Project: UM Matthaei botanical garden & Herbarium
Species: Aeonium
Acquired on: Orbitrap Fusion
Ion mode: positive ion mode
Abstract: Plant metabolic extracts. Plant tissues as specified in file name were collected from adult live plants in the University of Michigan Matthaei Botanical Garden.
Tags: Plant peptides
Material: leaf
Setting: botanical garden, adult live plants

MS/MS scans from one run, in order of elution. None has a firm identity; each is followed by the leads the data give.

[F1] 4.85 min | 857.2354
319.0446;100 "C15H11O8+"|551.1389;77 "C25H27O14+"|127.0390;22 "C6H7O3+"|159.0289;11 "C6H7O5+"|145.0496;9 "C6H9O4+"|97.0287;6 "C5H5O2+"
103.0392;6 "C4H7O3+"|85.0292;5 "C4H5O2+"|215.0918;5 "C10H15O5+"|502.0613;4|99.0445;3|570.8563;3
187.0348;3
-> Tentative composition C37H45O23+. This ion alone may not settle the call. Estimated probability 0.74.

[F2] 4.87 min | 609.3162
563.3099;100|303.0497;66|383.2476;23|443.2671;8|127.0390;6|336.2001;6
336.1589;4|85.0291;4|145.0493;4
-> Losses from the precursor: CH2O2 to 563.3099. Formula candidates: C34H45N2O8+, score 0.59. If right, neutral C34H44N2O8, [M+H]+. Assuming C34H45N2O8+: main product ions: 563.3099 C33H43N2O6+, 383.2476 C27H31N2+, 336.1589 C21H22NO3+, 303.0497 C15H11O7+, 127.0390 C6H7O3+. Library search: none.

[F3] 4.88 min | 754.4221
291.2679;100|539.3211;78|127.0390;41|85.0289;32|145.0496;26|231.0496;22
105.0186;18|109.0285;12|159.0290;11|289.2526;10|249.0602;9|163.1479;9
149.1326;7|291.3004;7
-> Fragments with one fitting formula: 163.1479 C12H19+, 149.1326 C11H17+, 109.0285 C6H5O2+, 105.0186 C3H5O4+, 85.0289 C4H5O2+. No confident formula. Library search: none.
